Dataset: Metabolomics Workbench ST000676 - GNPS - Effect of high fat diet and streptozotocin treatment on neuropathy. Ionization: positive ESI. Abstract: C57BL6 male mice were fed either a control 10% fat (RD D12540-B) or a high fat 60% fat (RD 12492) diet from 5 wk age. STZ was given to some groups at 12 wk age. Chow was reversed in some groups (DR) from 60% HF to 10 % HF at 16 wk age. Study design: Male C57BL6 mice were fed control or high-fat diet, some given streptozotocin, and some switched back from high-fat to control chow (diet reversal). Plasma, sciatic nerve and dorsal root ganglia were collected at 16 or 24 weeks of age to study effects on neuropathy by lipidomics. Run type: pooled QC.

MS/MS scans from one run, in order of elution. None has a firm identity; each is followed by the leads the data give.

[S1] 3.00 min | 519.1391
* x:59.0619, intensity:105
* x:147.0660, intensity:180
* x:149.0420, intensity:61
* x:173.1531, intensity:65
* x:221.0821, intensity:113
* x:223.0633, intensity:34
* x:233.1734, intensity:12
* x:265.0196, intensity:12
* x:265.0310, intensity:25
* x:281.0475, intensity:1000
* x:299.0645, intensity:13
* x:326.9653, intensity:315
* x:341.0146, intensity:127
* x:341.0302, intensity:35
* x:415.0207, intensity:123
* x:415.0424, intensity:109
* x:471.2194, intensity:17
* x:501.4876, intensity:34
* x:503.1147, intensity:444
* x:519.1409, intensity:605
Likely siloxane background ion. Estimated probability 0.95.

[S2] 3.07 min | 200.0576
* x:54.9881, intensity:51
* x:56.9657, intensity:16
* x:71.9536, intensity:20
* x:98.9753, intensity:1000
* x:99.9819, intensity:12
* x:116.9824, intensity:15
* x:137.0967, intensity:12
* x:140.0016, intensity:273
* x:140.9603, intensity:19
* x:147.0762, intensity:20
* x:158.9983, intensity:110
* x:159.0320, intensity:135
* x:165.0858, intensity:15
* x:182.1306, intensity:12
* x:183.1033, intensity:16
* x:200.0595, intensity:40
Reads as calcium adduct ion (CaC7H14NO3+). Estimated probability 0.58.

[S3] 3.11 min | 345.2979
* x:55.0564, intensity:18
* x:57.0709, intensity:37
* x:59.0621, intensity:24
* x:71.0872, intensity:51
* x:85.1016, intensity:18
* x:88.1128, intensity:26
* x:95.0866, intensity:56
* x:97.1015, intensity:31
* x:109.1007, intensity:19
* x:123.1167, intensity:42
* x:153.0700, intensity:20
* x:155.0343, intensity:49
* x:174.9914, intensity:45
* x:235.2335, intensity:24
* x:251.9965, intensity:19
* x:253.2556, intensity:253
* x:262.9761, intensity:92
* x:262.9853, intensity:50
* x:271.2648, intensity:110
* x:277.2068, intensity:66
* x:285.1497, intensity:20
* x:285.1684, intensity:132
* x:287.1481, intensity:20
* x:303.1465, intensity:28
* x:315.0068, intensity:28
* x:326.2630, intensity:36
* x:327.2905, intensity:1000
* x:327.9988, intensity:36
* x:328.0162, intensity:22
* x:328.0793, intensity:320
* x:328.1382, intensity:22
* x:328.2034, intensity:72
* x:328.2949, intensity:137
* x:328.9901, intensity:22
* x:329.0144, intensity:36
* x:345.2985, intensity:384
Likely formula C20H40O4 ([M+H]+, ion C20H41O4+). A better scan would help confirm this. Estimated probability 0.89.
Peaks:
123.1167 C9H15+
327.2905 C20H39O3+
345.2985 C20H41O4+ precursor

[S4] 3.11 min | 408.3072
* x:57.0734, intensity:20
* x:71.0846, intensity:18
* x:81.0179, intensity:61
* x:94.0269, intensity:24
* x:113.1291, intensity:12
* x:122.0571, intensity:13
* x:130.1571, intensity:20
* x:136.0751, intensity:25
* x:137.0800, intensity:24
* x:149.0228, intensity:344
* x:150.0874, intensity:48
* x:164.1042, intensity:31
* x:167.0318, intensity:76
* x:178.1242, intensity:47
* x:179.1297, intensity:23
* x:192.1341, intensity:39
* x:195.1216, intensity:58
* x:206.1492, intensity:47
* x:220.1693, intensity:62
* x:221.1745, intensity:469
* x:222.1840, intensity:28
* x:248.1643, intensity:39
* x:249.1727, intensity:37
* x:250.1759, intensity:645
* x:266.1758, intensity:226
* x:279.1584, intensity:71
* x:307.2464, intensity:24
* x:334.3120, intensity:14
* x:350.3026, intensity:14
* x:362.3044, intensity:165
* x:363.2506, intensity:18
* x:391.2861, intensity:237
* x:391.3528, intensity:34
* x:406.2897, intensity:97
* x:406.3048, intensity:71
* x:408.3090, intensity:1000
Tentative composition C24H42NO4+. A better scan would help confirm this. Estimated probability 0.78.
Peaks:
81.0179 CH5O4+
149.0228 C8H5O3+
220.1693 C14H22NO+
221.1745 C11H25O4+
222.1840 C14H24NO+
248.1643 C15H22NO2+
266.1758 C15H24NO3+
279.1584 C16H23O4+
362.3044 C23H40NO2+
391.2861 C24H39O4+
408.3090 C24H42NO4+ precursor

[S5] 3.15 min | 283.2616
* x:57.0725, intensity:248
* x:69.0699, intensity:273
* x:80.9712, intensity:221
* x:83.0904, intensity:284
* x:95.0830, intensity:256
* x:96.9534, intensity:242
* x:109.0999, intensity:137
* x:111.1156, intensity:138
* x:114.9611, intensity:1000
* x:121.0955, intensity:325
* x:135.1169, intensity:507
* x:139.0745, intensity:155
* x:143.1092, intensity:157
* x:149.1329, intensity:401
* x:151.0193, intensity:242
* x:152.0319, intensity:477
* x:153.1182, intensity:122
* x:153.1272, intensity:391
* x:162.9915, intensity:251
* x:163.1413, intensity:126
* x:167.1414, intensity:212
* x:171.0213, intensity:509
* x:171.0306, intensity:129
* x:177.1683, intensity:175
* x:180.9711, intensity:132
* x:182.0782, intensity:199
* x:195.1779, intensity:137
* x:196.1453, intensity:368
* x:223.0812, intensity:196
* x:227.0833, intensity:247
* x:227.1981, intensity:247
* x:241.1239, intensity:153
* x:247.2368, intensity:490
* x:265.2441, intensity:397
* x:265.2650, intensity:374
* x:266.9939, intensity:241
Neutral losses: C4H8 to 227.1981. By mass alone: 69.0699 C5H9+. No confident formula. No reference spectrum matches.

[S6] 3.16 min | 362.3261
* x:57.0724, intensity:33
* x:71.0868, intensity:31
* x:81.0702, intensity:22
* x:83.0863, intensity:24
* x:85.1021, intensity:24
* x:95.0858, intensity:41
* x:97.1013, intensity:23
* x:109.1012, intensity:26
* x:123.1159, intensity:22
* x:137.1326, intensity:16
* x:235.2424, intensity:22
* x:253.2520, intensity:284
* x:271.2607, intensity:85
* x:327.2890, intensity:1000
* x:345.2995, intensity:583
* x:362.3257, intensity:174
Probably MG 17:0, C20H40O4, as [M+NH4]+. Estimated probability 0.83.
Peaks:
95.0858 C7H11+
253.2520 C17H33O+
327.2890 C20H39O3+
345.2995 C20H41O4+
362.3257 C20H44NO4+ precursor

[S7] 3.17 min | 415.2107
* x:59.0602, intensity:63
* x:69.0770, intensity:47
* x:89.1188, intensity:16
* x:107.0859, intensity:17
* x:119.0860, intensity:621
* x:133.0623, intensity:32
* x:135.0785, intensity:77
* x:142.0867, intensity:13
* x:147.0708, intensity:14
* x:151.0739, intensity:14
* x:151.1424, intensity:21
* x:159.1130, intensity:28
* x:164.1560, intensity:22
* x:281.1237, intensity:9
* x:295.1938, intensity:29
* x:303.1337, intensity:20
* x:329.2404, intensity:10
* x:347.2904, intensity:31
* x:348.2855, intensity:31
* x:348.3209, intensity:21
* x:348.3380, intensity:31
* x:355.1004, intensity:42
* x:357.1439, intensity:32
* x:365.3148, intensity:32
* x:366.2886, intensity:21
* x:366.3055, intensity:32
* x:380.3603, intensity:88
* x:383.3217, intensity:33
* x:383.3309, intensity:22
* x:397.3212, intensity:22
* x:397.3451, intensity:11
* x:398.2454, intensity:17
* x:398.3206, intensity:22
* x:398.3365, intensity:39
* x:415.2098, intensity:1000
Tentative composition C24H31O6+. Estimated probability 0.58.
Peaks:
119.0860 C9H11+
415.2098 C24H31O6+ precursor
Possible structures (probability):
CCc1ccc(C2OC3COC(c4ccc(CC)cc4)OC3C(C(O)CO)O2)cc1 as [M+H]+ 0.23
Dimethyldibenzylidene sorbitol, Cc1ccc(C2OC3COC(c4ccc(C)c(C)c4)OC3C(C(O)CO)O2)cc1C as [M+H]+ 0.13
Schizandrin, COc1cc2c(c(OC)c1OC)-c1c(cc(OC)c(OC)c1OC)CC(C)(O)C(C)C2 as [M+H-H2O]+ 0.08
Cc1cc(C)cc(C2OC3COC(c4cc(C)cc(C)c4)OC3C(C(O)CO)O2)c1 as [M+H]+ 0.04
not listed 0.52

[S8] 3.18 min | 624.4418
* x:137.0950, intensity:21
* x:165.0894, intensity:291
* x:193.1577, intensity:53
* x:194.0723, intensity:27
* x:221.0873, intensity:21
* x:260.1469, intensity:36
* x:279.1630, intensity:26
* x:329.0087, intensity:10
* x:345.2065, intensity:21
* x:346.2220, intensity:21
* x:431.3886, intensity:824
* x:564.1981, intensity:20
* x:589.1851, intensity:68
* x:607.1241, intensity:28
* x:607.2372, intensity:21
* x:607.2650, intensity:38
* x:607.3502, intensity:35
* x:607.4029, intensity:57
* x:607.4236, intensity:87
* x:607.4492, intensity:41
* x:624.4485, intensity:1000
Likely formula C35H58O8 ([M+NH4]+, ion C35H62NO8+). A better scan would help confirm this. Estimated probability 0.81.
Peaks:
193.1577 C13H21O+
431.3886 C29H51O2+
624.4485 C35H62NO8+ precursor
Possible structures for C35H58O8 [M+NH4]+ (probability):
Cc1c(C)c2c(c(C)c1OC1OC(C(=O)O)C(O)C(O)C1O)CCC(C)(CCCC(C)CCCC(C)CCCC(C)C)O2 (in silico) 0.15
not listed 0.85

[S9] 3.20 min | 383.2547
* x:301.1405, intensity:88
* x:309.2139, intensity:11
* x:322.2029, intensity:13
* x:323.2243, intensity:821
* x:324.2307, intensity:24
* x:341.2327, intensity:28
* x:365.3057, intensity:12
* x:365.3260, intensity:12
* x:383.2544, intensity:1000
Ion formula C20H40KO4+; adduct and structure open. This ion alone may not settle the call.

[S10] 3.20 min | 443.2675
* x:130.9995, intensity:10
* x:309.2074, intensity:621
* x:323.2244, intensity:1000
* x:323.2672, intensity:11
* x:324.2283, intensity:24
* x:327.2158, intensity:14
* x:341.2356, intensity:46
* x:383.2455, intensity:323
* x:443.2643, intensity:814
Neutral losses: C2H4O2 to 383.2455. Formula candidates: C21H39N4O4S+ (97% of fragment height). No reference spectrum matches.

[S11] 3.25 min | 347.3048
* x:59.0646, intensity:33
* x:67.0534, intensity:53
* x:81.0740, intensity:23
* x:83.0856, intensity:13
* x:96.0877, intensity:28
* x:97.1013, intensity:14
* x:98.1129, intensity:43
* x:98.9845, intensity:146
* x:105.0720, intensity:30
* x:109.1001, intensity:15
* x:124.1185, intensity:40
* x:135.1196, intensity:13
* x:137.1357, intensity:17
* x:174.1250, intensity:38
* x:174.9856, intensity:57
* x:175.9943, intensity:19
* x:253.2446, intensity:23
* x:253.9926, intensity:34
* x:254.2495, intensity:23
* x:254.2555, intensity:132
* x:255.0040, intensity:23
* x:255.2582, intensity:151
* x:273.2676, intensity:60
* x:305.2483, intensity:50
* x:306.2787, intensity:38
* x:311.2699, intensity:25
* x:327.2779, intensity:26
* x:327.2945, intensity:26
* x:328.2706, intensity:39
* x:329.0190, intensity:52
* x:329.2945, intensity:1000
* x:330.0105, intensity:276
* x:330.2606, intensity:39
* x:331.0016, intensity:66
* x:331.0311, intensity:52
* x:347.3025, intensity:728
Tentative composition C20H41O4+. What was isolated is the M+2 isotope of that ion.

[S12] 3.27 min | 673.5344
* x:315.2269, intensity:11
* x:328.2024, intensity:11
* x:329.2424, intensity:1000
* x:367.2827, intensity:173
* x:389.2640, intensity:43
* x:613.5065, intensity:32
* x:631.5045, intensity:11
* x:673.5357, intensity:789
Formula candidates: C37H73N2O8+ (100% of fragment height). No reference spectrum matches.

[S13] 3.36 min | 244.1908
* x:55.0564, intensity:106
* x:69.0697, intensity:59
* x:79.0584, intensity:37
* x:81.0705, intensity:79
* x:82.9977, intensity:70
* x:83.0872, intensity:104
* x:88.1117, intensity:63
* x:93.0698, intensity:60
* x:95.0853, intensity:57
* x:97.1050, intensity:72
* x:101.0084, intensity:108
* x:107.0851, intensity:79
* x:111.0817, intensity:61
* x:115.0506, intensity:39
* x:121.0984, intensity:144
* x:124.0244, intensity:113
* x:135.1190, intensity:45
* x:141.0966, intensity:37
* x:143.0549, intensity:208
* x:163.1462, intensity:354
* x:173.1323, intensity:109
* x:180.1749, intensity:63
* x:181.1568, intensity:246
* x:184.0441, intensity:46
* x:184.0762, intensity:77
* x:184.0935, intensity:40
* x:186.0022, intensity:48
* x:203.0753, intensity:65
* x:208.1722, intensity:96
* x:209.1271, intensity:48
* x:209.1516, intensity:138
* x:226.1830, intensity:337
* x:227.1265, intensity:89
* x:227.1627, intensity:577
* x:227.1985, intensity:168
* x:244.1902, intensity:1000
Ion formula C13H26NO3+; adduct and structure open.

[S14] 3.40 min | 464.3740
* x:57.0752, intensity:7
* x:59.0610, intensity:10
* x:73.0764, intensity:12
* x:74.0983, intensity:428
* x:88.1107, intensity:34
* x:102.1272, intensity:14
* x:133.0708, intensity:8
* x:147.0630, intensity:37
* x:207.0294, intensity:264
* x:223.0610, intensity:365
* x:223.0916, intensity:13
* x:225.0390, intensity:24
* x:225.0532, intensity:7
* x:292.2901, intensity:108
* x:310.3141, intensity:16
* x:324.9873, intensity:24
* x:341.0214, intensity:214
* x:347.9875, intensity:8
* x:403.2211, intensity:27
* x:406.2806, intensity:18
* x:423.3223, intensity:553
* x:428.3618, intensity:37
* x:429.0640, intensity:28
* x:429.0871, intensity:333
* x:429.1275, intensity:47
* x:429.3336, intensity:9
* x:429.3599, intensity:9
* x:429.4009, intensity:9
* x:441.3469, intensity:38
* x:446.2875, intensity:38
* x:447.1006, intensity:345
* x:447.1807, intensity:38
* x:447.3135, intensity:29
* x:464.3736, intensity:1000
Tentative composition C28H50NO4+. A better scan would help confirm this.

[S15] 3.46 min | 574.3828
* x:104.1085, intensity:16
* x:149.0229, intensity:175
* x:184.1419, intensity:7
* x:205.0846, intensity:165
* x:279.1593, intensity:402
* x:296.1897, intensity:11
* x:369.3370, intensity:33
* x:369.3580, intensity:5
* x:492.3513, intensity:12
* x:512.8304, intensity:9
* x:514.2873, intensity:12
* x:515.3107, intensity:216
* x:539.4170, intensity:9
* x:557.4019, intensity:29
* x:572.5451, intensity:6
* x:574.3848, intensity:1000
Likely formula C28H58NO7P ([M+Na]+, ion C28H58NNaO7P+). Estimated probability 0.77.
Peaks:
149.0229 C8H5O3+
205.0846 C12H13O3+
279.1593 C16H23O4+
369.3370 C23H45O3+
515.3107 C25H49NaO7P+
574.3848 C28H58NNaO7P+ precursor
